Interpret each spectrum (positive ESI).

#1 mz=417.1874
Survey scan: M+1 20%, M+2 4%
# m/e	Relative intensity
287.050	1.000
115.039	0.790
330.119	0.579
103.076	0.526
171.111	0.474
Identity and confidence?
Tentative composition C23H29O7+. This scan alone may not settle the call. Some main peaks are unassigned, so the spectrum may be mixed. RT = 15 s Collision energy 20.

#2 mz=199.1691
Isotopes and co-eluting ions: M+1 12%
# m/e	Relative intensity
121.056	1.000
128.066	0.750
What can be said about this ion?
Tentative composition C12H23O2+. This scan alone may not settle the call. Some main peaks are unassigned, so the spectrum may be mixed. RT = 16 s Collision energy 20.

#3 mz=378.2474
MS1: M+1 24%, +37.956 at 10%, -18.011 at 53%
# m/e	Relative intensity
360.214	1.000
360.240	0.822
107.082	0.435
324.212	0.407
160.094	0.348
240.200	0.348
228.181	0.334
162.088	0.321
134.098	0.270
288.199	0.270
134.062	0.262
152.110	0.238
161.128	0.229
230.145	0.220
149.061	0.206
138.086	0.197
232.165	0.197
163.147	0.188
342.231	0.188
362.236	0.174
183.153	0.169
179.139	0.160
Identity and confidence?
Neutral losses: H2O to 360.240. RT = 19 s Collision energy 20.

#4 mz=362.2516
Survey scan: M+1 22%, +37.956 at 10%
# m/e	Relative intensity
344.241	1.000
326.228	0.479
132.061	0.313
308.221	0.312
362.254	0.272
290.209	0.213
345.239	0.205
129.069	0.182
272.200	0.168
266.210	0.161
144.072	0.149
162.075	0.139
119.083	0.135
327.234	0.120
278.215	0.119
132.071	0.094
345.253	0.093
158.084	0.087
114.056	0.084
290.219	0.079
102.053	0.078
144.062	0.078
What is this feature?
Tentative composition C18H36NO6+. This spectrum alone may not be enough to confirm it. Estimated probability 0.79. RT = 19 s Collision energy 20.
Possible structures for C18H35NO6 [M+H]+ (probability): O=C(O)CNC(=O)CCCCCCCC(O)C(O)CCCCCCO (in silico) (0.14) | none of these (0.86)
Peaks: m/z 362.254 C18H36NO6+ (precursor) | m/z 344.241 C18H34NO5+ (loss of H2O) | m/z 308.221 C18H30NO3+ (loss of 3 H2O) | m/z 278.215 C17H28NO2+ (loss of CH8O4) | m/z 272.200 C18H26NO+ (loss of H10O5) | m/z 266.210 C16H28NO2+ (loss of C2H8O4) | m/z 162.075 C6H12NO4+ | m/z 129.069 C10H9+ | m/z 114.056 C5H8NO2+

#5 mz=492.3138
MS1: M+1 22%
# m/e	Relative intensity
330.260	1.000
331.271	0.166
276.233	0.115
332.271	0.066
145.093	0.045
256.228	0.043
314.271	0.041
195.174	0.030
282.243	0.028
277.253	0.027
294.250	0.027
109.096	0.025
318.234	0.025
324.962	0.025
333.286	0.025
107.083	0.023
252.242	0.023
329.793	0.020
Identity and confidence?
Neutral losses: C6H10O5 to 330.260. Formula candidates: C28H46NO4S+ 0.19. RT = 21 s Collision energy 20.

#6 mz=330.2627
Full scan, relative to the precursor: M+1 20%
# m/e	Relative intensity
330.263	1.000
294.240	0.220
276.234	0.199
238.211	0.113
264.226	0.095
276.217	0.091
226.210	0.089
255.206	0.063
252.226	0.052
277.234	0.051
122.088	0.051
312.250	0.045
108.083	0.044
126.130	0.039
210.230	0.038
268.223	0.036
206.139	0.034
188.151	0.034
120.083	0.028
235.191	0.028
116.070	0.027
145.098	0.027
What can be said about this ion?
Tentative composition C18H36NO4+. RT = 24 s Collision energy 20.

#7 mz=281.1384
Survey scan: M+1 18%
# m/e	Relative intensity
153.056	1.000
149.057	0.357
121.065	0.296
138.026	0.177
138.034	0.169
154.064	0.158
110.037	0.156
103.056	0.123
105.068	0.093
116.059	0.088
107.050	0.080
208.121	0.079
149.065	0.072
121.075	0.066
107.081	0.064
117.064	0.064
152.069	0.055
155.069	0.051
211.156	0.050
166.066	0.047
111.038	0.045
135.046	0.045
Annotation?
Tentative composition C15H21O5+. Estimated probability 0.60. RT = 26 s Collision energy 20.
Peaks: m/z 153.056 C8H9O3+ (loss of C7H12O2) | m/z 121.065 C8H9O+ (loss of C7H12O4) | m/z 107.050 C7H7O+ (loss of C8H14O4) | m/z 103.056 C8H7+ (loss of C7H14O5)

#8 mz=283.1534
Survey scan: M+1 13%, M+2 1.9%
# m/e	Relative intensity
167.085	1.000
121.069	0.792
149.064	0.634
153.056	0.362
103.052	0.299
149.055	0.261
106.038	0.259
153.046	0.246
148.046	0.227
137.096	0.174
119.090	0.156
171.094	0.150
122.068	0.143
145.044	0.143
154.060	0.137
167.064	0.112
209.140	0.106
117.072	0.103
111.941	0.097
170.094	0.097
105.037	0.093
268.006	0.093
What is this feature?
Neutral losses: C6H10O4 to 137.096. RT = 30 s Collision energy 20.

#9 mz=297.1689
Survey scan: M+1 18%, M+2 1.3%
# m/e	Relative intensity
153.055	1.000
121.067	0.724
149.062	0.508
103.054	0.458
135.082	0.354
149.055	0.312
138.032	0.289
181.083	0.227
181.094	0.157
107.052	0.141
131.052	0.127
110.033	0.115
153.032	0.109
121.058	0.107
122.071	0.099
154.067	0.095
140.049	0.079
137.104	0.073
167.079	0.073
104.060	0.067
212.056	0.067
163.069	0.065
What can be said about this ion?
Likely formula C16H24O5 ([M+H]+, ion C16H25O5+). This scan alone may not settle the call. Estimated probability 0.75. RT = 34 s Collision energy 20.
Peaks: m/z 153.055 C8H9O3+ (loss of C8H16O2) | m/z 135.082 C9H11O+ (loss of C7H14O4) | m/z 121.067 C8H9O+ (loss of C8H16O4) | m/z 103.054 C8H7+ (loss of C8H18O5)

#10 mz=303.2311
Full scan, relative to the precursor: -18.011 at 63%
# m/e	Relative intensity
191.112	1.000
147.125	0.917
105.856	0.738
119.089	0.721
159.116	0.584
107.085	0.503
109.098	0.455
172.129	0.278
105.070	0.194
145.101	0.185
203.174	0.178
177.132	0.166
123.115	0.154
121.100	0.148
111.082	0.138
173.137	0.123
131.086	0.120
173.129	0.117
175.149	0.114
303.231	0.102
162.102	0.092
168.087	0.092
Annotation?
Ion formula C20H31O2+; adduct and structure open. This scan alone may not settle the call. Some main peaks are unassigned, so the spectrum may be mixed. RT = 53 s Collision energy 20.

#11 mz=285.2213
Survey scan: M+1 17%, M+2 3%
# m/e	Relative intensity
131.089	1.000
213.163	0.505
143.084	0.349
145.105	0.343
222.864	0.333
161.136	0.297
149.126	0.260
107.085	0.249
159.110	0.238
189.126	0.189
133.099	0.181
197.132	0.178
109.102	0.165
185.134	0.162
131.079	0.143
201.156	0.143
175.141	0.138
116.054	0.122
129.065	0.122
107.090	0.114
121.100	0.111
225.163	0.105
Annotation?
Tentative composition C20H29O+. This ion alone may not settle the call. Some main peaks are unassigned, so the spectrum may be mixed. RT = 55 s Collision energy 20.

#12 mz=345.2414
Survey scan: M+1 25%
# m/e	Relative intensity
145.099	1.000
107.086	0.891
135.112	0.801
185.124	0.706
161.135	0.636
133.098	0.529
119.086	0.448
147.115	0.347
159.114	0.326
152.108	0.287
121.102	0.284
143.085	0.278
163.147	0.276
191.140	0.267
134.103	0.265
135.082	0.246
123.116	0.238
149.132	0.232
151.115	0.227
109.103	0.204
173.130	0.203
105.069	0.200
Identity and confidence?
Tentative composition C22H33O3+. Some main peaks are unassigned, so the spectrum may be mixed. RT = 74 s Collision energy 20.

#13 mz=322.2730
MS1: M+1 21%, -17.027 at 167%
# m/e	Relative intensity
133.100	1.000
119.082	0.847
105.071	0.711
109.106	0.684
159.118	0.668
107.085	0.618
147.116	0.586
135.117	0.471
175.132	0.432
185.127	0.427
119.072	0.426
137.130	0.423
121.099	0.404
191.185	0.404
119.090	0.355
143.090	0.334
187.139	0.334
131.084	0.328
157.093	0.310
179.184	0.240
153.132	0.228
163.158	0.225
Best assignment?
Tentative composition C20H36NO2+. Some main peaks are unassigned, so the spectrum may be mixed. RT = 87 s Collision energy 20.

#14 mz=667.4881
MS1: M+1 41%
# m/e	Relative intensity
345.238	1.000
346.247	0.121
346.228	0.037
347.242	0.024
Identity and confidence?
Tentative composition C40H68NaO6+. Estimated probability 0.57. RT = 89 s Collision energy 20.
Peaks: m/z 345.238 C20H34NaO3+

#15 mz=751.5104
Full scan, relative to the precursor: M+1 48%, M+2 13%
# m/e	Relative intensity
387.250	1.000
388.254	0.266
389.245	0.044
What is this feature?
Tentative composition C44H72NaO8+. This scan alone may not settle the call. Estimated probability 0.83. RT = 93 s Collision energy 20.

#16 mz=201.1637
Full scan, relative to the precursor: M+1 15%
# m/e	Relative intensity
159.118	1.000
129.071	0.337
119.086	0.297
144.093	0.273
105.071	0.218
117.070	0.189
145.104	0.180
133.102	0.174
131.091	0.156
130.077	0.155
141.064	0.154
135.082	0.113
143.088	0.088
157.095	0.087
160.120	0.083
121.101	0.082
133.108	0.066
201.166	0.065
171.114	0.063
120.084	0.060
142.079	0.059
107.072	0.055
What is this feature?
Ion formula C15H21+; adduct and structure open. This scan alone may not settle the call. Estimated probability 0.97. RT = 94 s Collision energy 20.
Peaks: m/z 201.166 C15H21+ (precursor) | m/z 159.118 C12H15+ (loss of C3H6) | m/z 133.102 C10H13+ (loss of C5H8) | m/z 129.071 C10H9+ (loss of C5H12) | m/z 119.086 C9H11+ (loss of C6H10) | m/z 117.070 C9H9+ (loss of C6H12) | m/z 105.071 C8H9+ (loss of C7H12)

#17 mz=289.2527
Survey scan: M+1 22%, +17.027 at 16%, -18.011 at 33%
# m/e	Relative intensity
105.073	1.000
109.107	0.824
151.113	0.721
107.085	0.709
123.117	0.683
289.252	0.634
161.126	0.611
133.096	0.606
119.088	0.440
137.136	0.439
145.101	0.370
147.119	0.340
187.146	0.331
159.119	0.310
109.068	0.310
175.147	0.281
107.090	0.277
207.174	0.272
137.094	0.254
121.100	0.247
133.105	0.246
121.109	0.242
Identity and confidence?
Ion formula C20H33O+; adduct and structure open. Some main peaks are unassigned, so the spectrum may be mixed. RT = 107 s Collision energy 20.

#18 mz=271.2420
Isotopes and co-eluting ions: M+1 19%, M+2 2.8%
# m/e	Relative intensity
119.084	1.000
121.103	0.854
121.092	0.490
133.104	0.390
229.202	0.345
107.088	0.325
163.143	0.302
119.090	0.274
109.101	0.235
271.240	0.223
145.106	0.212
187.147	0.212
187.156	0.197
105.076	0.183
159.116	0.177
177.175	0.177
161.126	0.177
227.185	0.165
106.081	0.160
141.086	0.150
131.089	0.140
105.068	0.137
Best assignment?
Tentative composition C20H31+. Some main peaks are unassigned, so the spectrum may be mixed. RT = 107 s Collision energy 20.

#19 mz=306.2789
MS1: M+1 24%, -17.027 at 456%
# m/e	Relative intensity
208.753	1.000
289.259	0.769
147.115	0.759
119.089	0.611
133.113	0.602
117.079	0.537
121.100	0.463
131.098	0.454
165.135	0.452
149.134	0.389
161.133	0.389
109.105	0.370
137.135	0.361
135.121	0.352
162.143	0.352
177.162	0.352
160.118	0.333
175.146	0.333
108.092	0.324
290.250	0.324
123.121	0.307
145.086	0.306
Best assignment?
Ion formula C20H36NO+; adduct and structure open. This ion alone may not settle the call. Some main peaks are unassigned, so the spectrum may be mixed. RT = 108 s Collision energy 20.

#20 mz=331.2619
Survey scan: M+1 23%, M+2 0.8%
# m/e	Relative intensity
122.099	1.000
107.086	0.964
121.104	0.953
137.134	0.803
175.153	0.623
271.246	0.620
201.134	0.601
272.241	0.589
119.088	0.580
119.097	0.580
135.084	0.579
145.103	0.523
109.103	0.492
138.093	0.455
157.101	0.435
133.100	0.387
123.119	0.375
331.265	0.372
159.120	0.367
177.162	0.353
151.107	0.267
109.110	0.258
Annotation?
Ion formula C22H35O2+; adduct and structure open. Some main peaks are unassigned, so the spectrum may be mixed. RT = 133 s Collision energy 20.

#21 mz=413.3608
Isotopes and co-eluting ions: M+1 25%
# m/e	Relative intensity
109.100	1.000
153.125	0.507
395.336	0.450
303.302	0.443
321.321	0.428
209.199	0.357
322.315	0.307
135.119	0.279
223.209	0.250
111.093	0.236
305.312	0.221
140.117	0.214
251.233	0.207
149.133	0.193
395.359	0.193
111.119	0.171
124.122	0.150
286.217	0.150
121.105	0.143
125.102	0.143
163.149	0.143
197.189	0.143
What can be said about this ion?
By mass alone: 163.149 C12H19+, 111.093 C6H11N2+. RT = 141 s Collision energy 20.

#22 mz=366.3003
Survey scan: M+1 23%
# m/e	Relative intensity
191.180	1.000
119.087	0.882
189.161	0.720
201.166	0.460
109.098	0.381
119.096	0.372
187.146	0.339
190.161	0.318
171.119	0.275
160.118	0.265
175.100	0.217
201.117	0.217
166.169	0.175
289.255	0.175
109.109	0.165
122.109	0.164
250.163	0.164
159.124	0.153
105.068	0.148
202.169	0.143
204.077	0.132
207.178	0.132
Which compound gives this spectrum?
Tentative composition C22H40NO3+. Some main peaks are unassigned, so the spectrum may be mixed. RT = 149 s Collision energy 20.

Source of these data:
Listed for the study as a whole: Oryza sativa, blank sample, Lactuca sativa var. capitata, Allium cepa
Acquired on: Waters Xevo G2 Q-Tof
Sample: growth med: soil (promix and vermiculite); tissue: leaf, stem; organism: Stevia rebaudiana
Data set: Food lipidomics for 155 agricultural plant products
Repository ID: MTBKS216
